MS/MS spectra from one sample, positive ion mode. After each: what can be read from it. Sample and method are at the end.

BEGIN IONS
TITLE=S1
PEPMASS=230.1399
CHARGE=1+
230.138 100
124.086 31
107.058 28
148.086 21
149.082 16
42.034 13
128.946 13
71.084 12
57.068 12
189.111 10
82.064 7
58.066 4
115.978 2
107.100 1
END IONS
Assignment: Small ions: 148.086 C8H10N3+, 58.066 C3H8N+, 42.034 C2H4N+. No confident formula. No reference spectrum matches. It comes off at 3003 s.

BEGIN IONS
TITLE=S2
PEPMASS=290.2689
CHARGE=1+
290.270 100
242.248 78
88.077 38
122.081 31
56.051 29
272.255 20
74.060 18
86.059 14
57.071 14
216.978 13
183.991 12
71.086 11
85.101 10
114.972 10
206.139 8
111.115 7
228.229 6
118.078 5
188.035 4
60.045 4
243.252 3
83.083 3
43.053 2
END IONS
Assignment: Ion formula C16H36NO3+; adduct and structure open. This scan alone may not settle the call. It comes off at 2980 s.

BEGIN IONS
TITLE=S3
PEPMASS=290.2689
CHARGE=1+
290.267 100 precursor
242.246 46 C15H32NO+ (loss of CH4O2)
56.050 44 C3H6N+
71.086 24 C5H11+
57.070 17 C4H9+
60.045 14 C2H6NO+
43.049 9
58.066 9 C3H8N+
246.240 9
49.029 8 CH5O2+
245.218 8
88.075 7 C4H10NO+
122.081 7 C4H12NO3+
125.987 7
96.960 6
216.979 6
181.069 6
84.959 5
118.081 5
124.936 3
151.082 3
107.061 2
272.159 2
END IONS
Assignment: Best ion formula, uncertain: C16H36NO3+. It comes off at 3011 s.
Possible structures for C16H32O3 [M+NH4]+ (probability): hydroxyhexadecanoate, CCCCCCCCCCCCCCC(O)C(=O)O 0.21 | something else 0.79

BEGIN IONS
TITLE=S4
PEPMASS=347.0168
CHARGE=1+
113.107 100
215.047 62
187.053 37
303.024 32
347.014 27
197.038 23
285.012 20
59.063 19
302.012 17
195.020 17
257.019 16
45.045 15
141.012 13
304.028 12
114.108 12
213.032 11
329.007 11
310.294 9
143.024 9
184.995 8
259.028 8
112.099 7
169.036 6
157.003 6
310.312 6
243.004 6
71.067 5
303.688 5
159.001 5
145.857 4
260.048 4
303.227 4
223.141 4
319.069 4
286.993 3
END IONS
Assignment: Losses from the precursor: H2O to 329.007. Small ions: 113.107 C6H13N2+. No confident formula. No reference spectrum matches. It comes off at 3012 s.

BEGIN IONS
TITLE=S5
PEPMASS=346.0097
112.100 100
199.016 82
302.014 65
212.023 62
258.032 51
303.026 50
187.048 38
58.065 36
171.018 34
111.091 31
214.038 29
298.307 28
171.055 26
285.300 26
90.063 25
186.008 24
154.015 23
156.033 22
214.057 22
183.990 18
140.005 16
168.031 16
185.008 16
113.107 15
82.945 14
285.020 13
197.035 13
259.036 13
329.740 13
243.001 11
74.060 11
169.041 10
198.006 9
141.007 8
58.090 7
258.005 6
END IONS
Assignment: Small ions: 113.107 C6H13N2+, 111.091 C6H11N2+, 74.060 C3H8NO+, 58.065 C3H8N+. No confident formula. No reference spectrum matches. It comes off at 3017 s.

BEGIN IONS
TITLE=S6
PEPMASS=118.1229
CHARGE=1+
59.073 100
58.065 75 C3H8N+ (loss of C3H8O)
44.050 44 C2H6N+ (loss of C4H10O)
72.081 27 C4H10N+ (loss of C2H6O)
100.113 23 C6H14N+ (loss of H2O)
45.034 16 C2H5O+ (loss of C4H11N)
118.122 15 precursor
74.097 11 C4H12N+ (loss of C2H4O)
END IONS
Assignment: [M+H]+ of C6H15NO, probably N,N-Diethylethanolamine, CCN(CC)CCO. Class: Organonitrogen compounds. It comes off at 2986 s.
Possible structures for C6H15NO [M+H]+ (probability): N,N-Diethylethanolamine, CCN(CC)CCO 0.80 | something else 0.20

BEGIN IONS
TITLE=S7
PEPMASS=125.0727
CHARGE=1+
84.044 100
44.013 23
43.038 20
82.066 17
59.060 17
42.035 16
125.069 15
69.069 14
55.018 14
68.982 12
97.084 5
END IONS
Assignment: Small ions: 82.066 C5H8N+, 55.018 C3H3O+, 42.035 C2H4N+. No confident formula. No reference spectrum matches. It comes off at 3003 s.

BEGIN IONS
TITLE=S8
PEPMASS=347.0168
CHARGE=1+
187.054 100 C10H6FN3+•
347.014 78 precursor
215.044 76 C11H7N2O3+
243.004 68
259.039 66 C12H6FN3O3+•
303.022 57
285.011 57
169.046 52 C9H7F2O+
113.107 43
257.019 41
329.010 38
88.077 36
213.031 31
195.018 31
185.036 24 C7H6FN2O3+
200.013 23
299.311 21
301.008 19 C11H5ClF3N4O+ (loss of CH2O2)
57.070 19
141.009 16
199.010 16
143.024 15
97.967 14
168.032 14 C7H7ClN3+
229.988 14
197.000 13 C9H6ClO3+
160.966 13 C5HClFNO2+•
241.018 13 C10H7ClFN2O2+
112.095 11
214.036 10
212.208 10
181.793 9
171.055 8 C10H7N2O+
185.095 7
125.996 7 C2H5ClNO3+
298.301 7
END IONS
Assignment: Best ion formula, uncertain: C12H7ClF3N4O3+. This scan alone may not settle the call. It comes off at 2977 s.
Possible structures for C12H6ClF3N4O3 [M+H]+ (probability): O=C(O)c1cnn(-c2nc3cc(OC(F)(F)F)c(Cl)cc3[nH]2)c1 0.23 | something else 0.77

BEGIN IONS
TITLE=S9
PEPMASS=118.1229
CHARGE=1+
59.073 100
58.066 86 C3H8N+ (loss of C3H8O)
44.050 77 C2H6N+ (loss of C4H10O)
72.081 57 C4H10N+ (loss of C2H6O)
100.112 39 C6H14N+ (loss of H2O)
45.034 35 C2H5O+ (loss of C4H11N)
74.097 22 C4H12N+ (loss of C2H4O)
118.123 21 precursor
46.066 7 C2H8N+ (loss of C4H8O)
END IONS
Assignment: [M+H]+ of C6H15NO, probably N,N-Diethylethanolamine, CCN(CC)CCO. Class: Organonitrogen compounds. It comes off at 3018 s.
Possible structures for C6H15NO [M+H]+ (probability): N,N-Diethylethanolamine, CCN(CC)CCO 0.80 | something else 0.20

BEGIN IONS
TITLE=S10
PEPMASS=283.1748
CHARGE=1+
89.060 100 C4H9O2+
45.034 100 C2H5O+
133.085 34
177.085 14
177.106 13
113.059 11 C6H9O2+
130.995 11
END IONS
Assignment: Tentatively Hexaethylene glycol, OCCOCCOCCOCCOCCOCCO (C12H26O7, [M+H]+). Class: Organooxygen compounds. It comes off at 3017 s.
Possible structures for C12H26O7 [M+H]+ (probability): Hexaethylene glycol, OCCOCCOCCOCCOCCOCCO 0.68 | something else 0.32

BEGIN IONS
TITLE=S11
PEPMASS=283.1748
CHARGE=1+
89.059 100 C4H9O2+
45.034 89 C2H5O+
85.084 20
73.039 18
81.070 17 C6H9+
177.083 13
177.112 9 C8H17O4+
155.968 6
178.088 5
46.036 5
END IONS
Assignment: Tentatively Hexaethylene glycol, OCCOCCOCCOCCOCCOCCO (C12H26O7, [M+H]+). It comes off at 2984 s.
Possible structures for C12H26O7 [M+H]+ (probability): Hexaethylene glycol, OCCOCCOCCOCCOCCOCCO 0.66 | something else 0.34

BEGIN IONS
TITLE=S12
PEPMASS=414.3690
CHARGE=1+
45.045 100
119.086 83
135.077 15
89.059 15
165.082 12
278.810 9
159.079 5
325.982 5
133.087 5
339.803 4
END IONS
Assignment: Formula candidates: C23H48N3O3+ (score 0.61, explains 62%). The first would be C23H47N3O3 as [M+H]+. Under C23H48N3O3+: main product ions: 135.077 C4H11N2O3+, 119.086 C9H11+. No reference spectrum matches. It comes off at 2974 s.

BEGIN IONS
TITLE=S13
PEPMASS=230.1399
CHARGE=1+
230.139 100 precursor
124.087 25 C6H10N3+
148.088 13 C8H10N3+ (loss of C4H6N2)
107.059 10
82.065 10 C5H8N+
66.034 9 C4H4N+
149.080 9
81.072 7
128.951 6
172.081 6
189.114 5 C10H13N4+ (loss of C2H3N)
55.017 5
42.034 3 C2H4N+
57.068 2
86.951 1
END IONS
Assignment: Ion formula C12H16N5+; adduct and structure open. This scan alone may not settle the call. It comes off at 3037 s.

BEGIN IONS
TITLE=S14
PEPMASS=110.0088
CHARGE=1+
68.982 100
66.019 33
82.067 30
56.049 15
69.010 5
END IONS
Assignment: Best ion formula, uncertain: CH4NO5+. This scan alone may not settle the call. Some main peaks are unassigned, so the spectrum may be mixed. It comes off at 3028 s.

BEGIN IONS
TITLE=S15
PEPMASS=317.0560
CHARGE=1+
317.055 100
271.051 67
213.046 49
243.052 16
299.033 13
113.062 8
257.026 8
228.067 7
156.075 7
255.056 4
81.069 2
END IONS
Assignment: Losses from the precursor: CH2O2 to 271.051. Formula candidates: C13H14N2NaO4S+ (score 0.12, explains 67%). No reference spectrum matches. It comes off at 3006 s.

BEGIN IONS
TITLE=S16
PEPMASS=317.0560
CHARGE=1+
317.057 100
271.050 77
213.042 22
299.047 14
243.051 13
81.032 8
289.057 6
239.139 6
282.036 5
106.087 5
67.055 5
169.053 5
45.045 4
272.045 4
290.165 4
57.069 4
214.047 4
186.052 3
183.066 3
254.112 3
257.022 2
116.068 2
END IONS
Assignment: Losses from the precursor: CH2O2 to 271.050. Small ions: 67.055 C5H7+. No confident formula. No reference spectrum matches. It comes off at 2973 s.

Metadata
Organism: Homo sapiens
Instrument: 6545 Q-TOF LC/MS
Study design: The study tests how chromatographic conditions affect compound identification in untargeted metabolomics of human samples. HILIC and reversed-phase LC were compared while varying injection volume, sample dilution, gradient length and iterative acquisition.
Sample metadata: dose: 8 uL injection
Study: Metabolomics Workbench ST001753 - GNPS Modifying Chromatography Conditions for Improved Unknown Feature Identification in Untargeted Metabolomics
